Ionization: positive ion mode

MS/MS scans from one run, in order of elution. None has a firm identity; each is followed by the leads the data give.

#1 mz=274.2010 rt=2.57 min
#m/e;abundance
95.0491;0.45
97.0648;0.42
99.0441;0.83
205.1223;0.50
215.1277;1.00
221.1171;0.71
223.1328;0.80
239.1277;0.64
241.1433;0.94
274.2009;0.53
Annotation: Best ion formula, uncertain: C14H28NO4+. (p = 0.57).
Annotated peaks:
274.2009 = C14H28NO4+ (precursor)
215.1277 = C11H19O4+
99.0441 = C5H7O2+
97.0648 = C6H9O+
95.0491 = C6H7O+

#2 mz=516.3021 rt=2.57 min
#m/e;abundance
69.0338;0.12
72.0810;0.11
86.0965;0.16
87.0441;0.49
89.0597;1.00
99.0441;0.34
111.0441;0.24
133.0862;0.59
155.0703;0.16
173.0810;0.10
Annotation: Best ion formula, uncertain: C22H46NO12+. (p = 0.69).
Annotated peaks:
173.0810 = C8H13O4+
155.0703 = C8H11O3+
133.0862 = C6H13O3+
111.0441 = C6H7O2+
99.0441 = C5H7O2+
89.0597 = C4H9O2+
87.0441 = C4H7O2+
69.0338 = C4H5O+
Ranked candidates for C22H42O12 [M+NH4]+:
OCCOCCOCCOCCOC1COC2C(OCCOCCOCCOCCO)COC12 (0.28)
O=C(CCCCC(=O)OCCOCCOCCOCCO)OCCOCCOCCOCCO (0.06)
OCCOCCOCCOCCOCCOC1COC2C(OCCOCCOCCO)COC12 (in silico) (0.03)
none of these (0.63)

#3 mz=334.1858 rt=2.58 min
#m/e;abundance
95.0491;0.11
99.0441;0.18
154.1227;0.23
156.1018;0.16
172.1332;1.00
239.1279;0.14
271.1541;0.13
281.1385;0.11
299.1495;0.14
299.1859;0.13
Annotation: Ion C15H28NO7+, likely [M+H]+ of C15H27NO7; structure open. (p = 0.77).
Annotated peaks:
299.1495 = C15H23O6+
281.1385 = C15H21O5+
271.1541 = C14H23O5+
239.1279 = C13H19O4+
172.1332 = C9H18NO2+
156.1018 = C8H14NO2+
154.1227 = C9H16NO+
99.0441 = C5H7O2+
95.0491 = C6H7O+

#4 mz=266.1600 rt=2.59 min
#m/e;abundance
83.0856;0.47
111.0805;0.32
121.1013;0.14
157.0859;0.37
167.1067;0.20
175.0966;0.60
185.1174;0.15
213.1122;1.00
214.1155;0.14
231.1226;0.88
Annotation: Tentatively the lipid MG 8:1;O2 (C11H20O6, [M+NH4]+). (p = 0.79).
Annotated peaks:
231.1226 = C11H19O5+
213.1122 = C11H17O4+
185.1174 = C10H17O3+
175.0966 = C8H15O4+
167.1067 = C10H15O2+
157.0859 = C8H13O3+
121.1013 = C9H13+
111.0805 = C7H11O+
83.0856 = C6H11+

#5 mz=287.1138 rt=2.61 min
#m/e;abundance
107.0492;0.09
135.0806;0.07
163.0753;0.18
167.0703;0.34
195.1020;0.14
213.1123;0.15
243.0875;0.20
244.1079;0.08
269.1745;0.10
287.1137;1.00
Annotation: [M+H]+ of C14H14N4O3; best candidate, uncertain: 10-(2-hydroxyethyl)-7,8-dimethylbenzo[g]pteridine-2,4-dione, Cc1cc2nc3c(=O)[nH]c(=O)nc-3n(CCO)c2cc1C. Class: Pteridines and derivatives. (p = 0.55).
Annotated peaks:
287.1137 = C14H15N4O3+ (precursor)
244.1079 = C13H14N3O2+
243.0875 = C12H11N4O2+
167.0703 = C9H11O3+
163.0753 = C10H11O2+
135.0806 = C9H11O+
107.0492 = C7H7O+
Ranked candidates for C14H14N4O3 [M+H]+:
10-(2-hydroxyethyl)-7,8-dimethylbenzo[g]pteridine-2,4-dione, Cc1cc2nc3c(=O)[nH]c(=O)nc-3n(CCO)c2cc1C (0.55)
Cc1cc2nc3nc(O)n(CCO)c(=O)c3nc2cc1C (in silico) (0.03)
none of these (0.42)

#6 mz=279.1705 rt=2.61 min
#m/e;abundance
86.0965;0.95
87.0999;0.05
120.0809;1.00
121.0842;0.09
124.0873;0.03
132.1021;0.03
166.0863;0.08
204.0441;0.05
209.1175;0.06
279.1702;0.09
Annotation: Tentatively H-Phe-Leu-OH, CC(C)CC(NC(=O)C(N)Cc1ccccc1)C(=O)O or a related isomer (C15H22N2O3, [M+H]+). Class: Carboxylic acids and derivatives. (p = 0.53).
Annotated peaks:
279.1702 = C15H23N2O3+ (precursor)
209.1175 = C12H17O3+
166.0863 = C9H12NO2+
120.0809 = C8H10N+
86.0965 = C5H12N+

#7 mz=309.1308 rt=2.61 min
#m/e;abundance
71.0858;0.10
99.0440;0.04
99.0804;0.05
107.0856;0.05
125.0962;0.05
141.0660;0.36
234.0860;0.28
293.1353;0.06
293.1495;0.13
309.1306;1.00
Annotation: Ion C14H22NaO6+, likely [M+Na]+ of C14H22O6; structure open. (p = 0.91).
Annotated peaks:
309.1306 = C14H22NaO6+ (precursor)
234.0860 = C11H15NaO4+•
125.0962 = C8H13O+
107.0856 = C8H11+
99.0804 = C6H11O+
99.0440 = C5H7O2+
71.0858 = C5H11+
Ranked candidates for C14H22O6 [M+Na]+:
COc1cc(CCCO)cc(OC)c1OC(CO)CO (0.19)
none of these (0.81)

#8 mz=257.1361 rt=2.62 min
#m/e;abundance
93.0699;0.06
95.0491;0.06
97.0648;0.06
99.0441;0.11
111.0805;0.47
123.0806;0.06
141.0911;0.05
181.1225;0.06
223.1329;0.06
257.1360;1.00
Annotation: Best ion formula, uncertain: C11H22NaO5+. Another ion of the same compound would help confirm this. (p = 0.86).
Annotated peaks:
257.1360 = C11H22NaO5+ (precursor)
181.1225 = C11H17O2+
141.0911 = C8H13O2+
123.0806 = C8H11O+
111.0805 = C7H11O+
99.0441 = C5H7O2+
97.0648 = C6H9O+
95.0491 = C6H7O+
93.0699 = C7H9+

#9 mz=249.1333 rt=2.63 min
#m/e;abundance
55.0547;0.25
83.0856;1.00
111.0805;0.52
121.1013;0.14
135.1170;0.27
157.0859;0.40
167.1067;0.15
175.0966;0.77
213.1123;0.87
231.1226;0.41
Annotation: Tentatively the lipid MG 8:1;O2 (C11H20O6, [M+H]+). (p = 0.56).
Annotated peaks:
231.1226 = C11H19O5+
213.1123 = C11H17O4+
175.0966 = C8H15O4+
167.1067 = C10H15O2+
157.0859 = C8H13O3+
135.1170 = C10H15+
121.1013 = C9H13+
111.0805 = C7H11O+
83.0856 = C6H11+
55.0547 = C4H7+

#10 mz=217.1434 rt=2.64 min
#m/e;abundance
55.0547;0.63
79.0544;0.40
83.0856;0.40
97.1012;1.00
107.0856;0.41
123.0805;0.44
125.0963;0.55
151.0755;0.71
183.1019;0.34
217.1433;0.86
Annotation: Tentatively the lipid MG 8:1 (C11H20O4, [M+H]+). (p = 0.56).
Annotated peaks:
217.1433 = C11H21O4+ (precursor)
183.1019 = C10H15O3+
151.0755 = C9H11O2+
125.0963 = C8H13O+
123.0805 = C8H11O+
107.0856 = C8H11+
97.1012 = C7H13+
83.0856 = C6H11+
79.0544 = C6H7+
55.0547 = C4H7+

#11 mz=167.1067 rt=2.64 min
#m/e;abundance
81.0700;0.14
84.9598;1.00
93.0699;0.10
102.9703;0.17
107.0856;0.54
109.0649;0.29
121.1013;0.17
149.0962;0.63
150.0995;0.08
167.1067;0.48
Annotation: Ion formula C10H15O2+; adduct and structure open. (p = 1.00).
Annotated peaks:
167.1067 = C10H15O2+ (precursor)
149.0962 = C10H13O+
121.1013 = C9H13+
109.0649 = C7H9O+
107.0856 = C8H11+
93.0699 = C7H9+
81.0700 = C6H9+

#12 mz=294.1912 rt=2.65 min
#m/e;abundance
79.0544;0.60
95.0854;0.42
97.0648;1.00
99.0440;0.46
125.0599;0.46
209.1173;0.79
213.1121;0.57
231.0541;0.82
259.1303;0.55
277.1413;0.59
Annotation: Ion C13H28NO6+, likely [M+NH4]+ of C13H24O6; structure open. This scan alone may not settle the call. (p = 0.70).
Annotated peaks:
213.1121 = C11H17O4+
209.1173 = C12H17O3+
125.0599 = C7H9O2+
99.0440 = C5H7O2+
97.0648 = C6H9O+
95.0854 = C7H11+
79.0544 = C6H7+

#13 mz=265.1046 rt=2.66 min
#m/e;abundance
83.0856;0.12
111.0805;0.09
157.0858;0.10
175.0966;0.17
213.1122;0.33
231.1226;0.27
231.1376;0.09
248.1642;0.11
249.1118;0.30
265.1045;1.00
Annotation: By mass alone: 157.0858 C8H13O3+, 111.0805 C7H11O+, 83.0856 C6H11+.

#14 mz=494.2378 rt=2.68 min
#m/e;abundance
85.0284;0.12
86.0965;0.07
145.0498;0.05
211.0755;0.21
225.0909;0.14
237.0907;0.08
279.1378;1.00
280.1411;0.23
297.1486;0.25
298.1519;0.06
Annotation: Ion C25H36NO9+, likely [M+NH4]+ of C25H32O9; structure open. Some main peaks are unassigned, so the spectrum may be mixed.

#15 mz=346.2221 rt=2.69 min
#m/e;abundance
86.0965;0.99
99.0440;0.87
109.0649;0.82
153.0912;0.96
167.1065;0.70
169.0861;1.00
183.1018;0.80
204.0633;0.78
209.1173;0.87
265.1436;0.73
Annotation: Best ion formula, uncertain: C17H32NO6+. This scan alone may not settle the call. (p = 0.81).
Annotated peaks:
265.1436 = C15H21O4+
183.1018 = C10H15O3+
169.0861 = C9H13O3+
167.1065 = C10H15O2+
153.0912 = C9H13O2+
109.0649 = C7H9O+
99.0440 = C5H7O2+
86.0965 = C5H12N+

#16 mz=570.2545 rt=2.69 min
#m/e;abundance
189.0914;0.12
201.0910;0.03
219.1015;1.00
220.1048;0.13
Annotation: Tentatively 5'-Methoxyisolariciresinol 3alpha-O-beta-glucopyranoside, COc1cc2c(cc1O)C(c1cc(OC)c(O)c(OC)c1)C(COC1OC(CO)C(O)C(O)C1O)C(CO)C2 or a related isomer (C27H36O12, [M+NH4]+). Class: Lignan glycosides. (p = 0.53).
Annotated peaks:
219.1015 = C13H15O3+
189.0914 = C12H13O2+
Ranked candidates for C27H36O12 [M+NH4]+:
5'-Methoxyisolariciresinol 3alpha-O-beta-glucopyranoside, COc1cc2c(cc1O)C(c1cc(OC)c(O)c(OC)c1)C(COC1OC(CO)C(O)C(O)C1O)C(CO)C2 (0.18)
Lyoniside, COc1cc(C2c3c(cc(OC)c(O)c3OC)CC(CO)C2COC2OCC(O)C(O)C2O)cc(OC)c1O (0.13)
none of these (0.69)

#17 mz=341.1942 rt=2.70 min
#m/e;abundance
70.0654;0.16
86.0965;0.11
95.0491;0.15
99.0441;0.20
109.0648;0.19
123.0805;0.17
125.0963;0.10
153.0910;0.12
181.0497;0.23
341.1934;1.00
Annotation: By mass alone: 125.0963 C8H13O+, 123.0805 C8H11O+, 109.0648 C7H9O+, 99.0441 C5H7O2+, 95.0491 C6H7O+, 86.0965 C5H12N+, 70.0654 C4H8N+.

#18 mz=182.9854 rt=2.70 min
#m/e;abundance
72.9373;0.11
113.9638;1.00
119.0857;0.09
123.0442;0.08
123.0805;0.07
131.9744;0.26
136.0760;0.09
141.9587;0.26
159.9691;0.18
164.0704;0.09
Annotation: Reads as inorganic or metal-containing ion. (p = 0.80)

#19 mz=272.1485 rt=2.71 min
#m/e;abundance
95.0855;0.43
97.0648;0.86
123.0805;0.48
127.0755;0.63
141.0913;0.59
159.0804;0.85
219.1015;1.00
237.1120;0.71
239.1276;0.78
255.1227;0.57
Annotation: Ion C13H22NO5+, likely [M+NH4]+ of C13H18O5; structure open. (p = 0.76).
Annotated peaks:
255.1227 = C13H19O5+
237.1120 = C13H17O4+
219.1015 = C13H15O3+
159.0804 = C11H11O+
141.0913 = C8H13O2+
127.0755 = C7H11O2+
123.0805 = C8H11O+
97.0648 = C6H9O+
95.0855 = C7H11+

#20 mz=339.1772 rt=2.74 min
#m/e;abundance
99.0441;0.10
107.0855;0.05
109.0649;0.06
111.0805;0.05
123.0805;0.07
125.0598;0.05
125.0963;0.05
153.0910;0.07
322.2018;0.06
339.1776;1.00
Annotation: Best ion formula, uncertain: C16H28NaO6+. Another ion of the same compound would help confirm this. (p = 0.59).
Annotated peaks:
339.1776 = C16H28NaO6+ (precursor)
153.0910 = C9H13O2+
125.0963 = C8H13O+
125.0598 = C7H9O2+
123.0805 = C8H11O+
111.0805 = C7H11O+
109.0649 = C7H9O+
107.0855 = C8H11+
99.0441 = C5H7O2+

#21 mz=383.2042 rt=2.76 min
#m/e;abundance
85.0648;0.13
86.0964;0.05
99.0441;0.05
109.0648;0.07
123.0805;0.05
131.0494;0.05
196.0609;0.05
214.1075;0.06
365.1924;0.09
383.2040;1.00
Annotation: By mass alone: 123.0805 C8H11O+, 109.0648 C7H9O+, 99.0441 C5H7O2+, 86.0964 C5H12N+, 85.0648 C5H9O+.

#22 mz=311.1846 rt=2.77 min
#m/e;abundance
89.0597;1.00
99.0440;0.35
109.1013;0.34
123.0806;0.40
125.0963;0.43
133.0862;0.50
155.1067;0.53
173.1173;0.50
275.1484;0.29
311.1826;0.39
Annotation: Ranked ion formulas (unconfirmed): C17H27O5+, score 0.32. By mass alone: 173.1173 C9H17O3+, 155.1067 C9H15O2+, 133.0862 C6H13O3+, 125.0963 C8H13O+, 123.0806 C8H11O+, 109.1013 C8H13+, 99.0440 C5H7O2+, 89.0597 C4H9O2+.

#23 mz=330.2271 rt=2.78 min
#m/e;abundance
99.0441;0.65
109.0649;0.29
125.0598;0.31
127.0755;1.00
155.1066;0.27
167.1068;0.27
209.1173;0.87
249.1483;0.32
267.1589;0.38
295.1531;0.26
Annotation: Ion C17H32NO5+, likely [M+NH4]+ of C17H28O5; structure open. (p = 0.74).
Annotated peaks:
267.1589 = C15H23O4+
249.1483 = C15H21O3+
167.1068 = C10H15O2+
155.1066 = C9H15O2+
127.0755 = C7H11O2+
125.0598 = C7H9O2+
109.0649 = C7H9O+
99.0441 = C5H7O2+
Ranked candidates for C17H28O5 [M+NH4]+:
Arteether, CCOC1OC2OC3(C)CCC4C(C)CCC(C1C)C24OO3 (0.23)
none of these (0.77)

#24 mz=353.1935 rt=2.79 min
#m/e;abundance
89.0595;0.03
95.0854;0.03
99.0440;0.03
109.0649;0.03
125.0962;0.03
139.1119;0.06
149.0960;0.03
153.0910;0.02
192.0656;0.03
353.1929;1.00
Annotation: By mass alone: 149.0960 C10H13O+, 139.1119 C9H15O+, 125.0962 C8H13O+, 109.0649 C7H9O+, 99.0440 C5H7O2+, 95.0854 C7H11+, 89.0595 C4H9O2+.

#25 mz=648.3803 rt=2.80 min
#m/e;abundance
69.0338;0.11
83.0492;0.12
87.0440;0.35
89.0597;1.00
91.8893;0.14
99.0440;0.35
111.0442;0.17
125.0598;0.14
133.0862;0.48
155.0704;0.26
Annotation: Ion C28H58NO15+, likely [M+NH4]+ of C28H54O15; structure open. (p = 0.81).
Annotated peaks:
155.0704 = C8H11O3+
133.0862 = C6H13O3+
125.0598 = C7H9O2+
111.0442 = C6H7O2+
99.0440 = C5H7O2+
89.0597 = C4H9O2+
87.0440 = C4H7O2+
83.0492 = C5H7O+
69.0338 = C4H5O+
Ranked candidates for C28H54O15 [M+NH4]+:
O=C(O)CCCCC(=O)OCCOCCOCCOCCOCCOCCOCCOCCOCCOCCOCCO (0.20)
OCCOCCOCCOCCOCCOCCOC1COC2C(OCCOCCOCCOCCOCCO)COC12 (in silico) (0.05)
none of these (0.75)

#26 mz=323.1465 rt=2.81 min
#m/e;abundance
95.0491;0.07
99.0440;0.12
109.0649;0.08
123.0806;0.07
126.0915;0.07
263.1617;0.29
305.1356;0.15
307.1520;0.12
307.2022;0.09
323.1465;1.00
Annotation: Best ion formula, uncertain: C15H24NaO6+. (p = 0.79).
Annotated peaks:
323.1465 = C15H24NaO6+ (precursor)
305.1356 = C15H22NaO5+
123.0806 = C8H11O+
109.0649 = C7H9O+
99.0440 = C5H7O2+
95.0491 = C6H7O+

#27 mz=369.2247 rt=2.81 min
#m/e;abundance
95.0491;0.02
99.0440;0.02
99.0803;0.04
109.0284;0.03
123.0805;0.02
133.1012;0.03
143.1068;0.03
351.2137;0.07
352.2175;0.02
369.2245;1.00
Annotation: Mass differences fit H2O to 351.2137. By mass alone: 143.1068 C8H15O2+, 133.1012 C10H13+, 123.0805 C8H11O+, 109.0284 C6H5O2+, 99.0803 C6H11O+, 99.0440 C5H7O2+, 95.0491 C6H7O+.

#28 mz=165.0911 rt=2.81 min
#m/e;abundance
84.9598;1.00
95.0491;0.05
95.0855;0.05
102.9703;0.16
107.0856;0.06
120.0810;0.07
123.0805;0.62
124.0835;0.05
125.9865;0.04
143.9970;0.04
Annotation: Ion formula C10H13O2+; adduct and structure open. Some main peaks are unassigned, so the spectrum may be mixed.

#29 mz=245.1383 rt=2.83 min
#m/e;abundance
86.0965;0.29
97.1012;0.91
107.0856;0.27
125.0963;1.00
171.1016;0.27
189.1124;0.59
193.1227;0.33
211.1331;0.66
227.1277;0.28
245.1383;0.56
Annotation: Mass differences fit H2O to 227.1277. By mass alone: 171.1016 C9H15O3+, 125.0963 C8H13O+, 107.0856 C8H11+, 97.1012 C7H13+, 86.0965 C5H12N+.

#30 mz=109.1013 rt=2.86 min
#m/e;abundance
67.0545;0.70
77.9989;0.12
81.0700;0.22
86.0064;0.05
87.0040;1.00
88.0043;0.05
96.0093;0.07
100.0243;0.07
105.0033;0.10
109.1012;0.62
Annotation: Ion formula C8H13+; adduct and structure open. This scan alone may not settle the call.

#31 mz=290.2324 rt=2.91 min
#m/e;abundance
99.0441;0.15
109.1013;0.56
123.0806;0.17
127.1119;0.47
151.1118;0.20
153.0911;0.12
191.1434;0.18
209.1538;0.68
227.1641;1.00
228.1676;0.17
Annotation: Ion C15H32NO4+, likely [M+NH4]+ of C15H28O4; structure open. (p = 0.84).
Annotated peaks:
227.1641 = C13H23O3+
209.1538 = C13H21O2+
191.1434 = C13H19O+
153.0911 = C9H13O2+
151.1118 = C10H15O+
127.1119 = C8H15O+
123.0806 = C8H11O+
109.1013 = C8H13+
99.0441 = C5H7O2+

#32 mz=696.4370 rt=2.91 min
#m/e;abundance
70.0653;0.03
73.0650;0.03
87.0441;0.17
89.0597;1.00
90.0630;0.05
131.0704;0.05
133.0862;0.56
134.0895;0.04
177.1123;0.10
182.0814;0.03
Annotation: [M+NH4]+ of C30H62O16, probably HO-PEG15-OH, OCCOCCOCCOCCOCCOCCOCCOCCOCCOCCOCCOCCOCCOCCOCCO. Class: Organooxygen compounds. (p = 0.87).
Annotated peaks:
177.1123 = C8H17O4+ from *CCOCCOCCOCCO
133.0862 = C6H13O3+ from *CCOCCOCCO
131.0704 = C6H11O3+
89.0597 = C4H9O2+ from *CCOCCO
87.0441 = C4H7O2+
Ranked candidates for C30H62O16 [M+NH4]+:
HO-PEG15-OH, OCCOCCOCCOCCOCCOCCOCCOCCOCCOCCOCCOCCOCCOCCOCCO (0.87)
none of these (0.13)

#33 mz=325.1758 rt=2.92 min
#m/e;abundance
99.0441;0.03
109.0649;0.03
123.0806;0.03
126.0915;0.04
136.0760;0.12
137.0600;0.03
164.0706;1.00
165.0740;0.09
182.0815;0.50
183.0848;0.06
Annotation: Best ion formula, uncertain: C16H25N2O5+. Another ion of the same compound would help confirm this. (p = 0.71).
Annotated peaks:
182.0815 = C9H12NO3+
164.0706 = C9H10NO2+
136.0760 = C8H10NO+
126.0915 = C7H12NO+

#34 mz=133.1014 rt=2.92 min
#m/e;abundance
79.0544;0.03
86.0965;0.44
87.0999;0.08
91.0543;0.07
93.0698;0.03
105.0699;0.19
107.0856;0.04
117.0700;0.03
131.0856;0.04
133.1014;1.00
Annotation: Mass differences fit C2H4 to 105.0699, C3H6 to 91.0543. By mass alone: 131.0856 C10H11+, 117.0700 C9H9+, 107.0856 C8H11+, 105.0699 C8H9+, 93.0698 C7H9+, 91.0543 C7H7+, 79.0544 C6H7+.
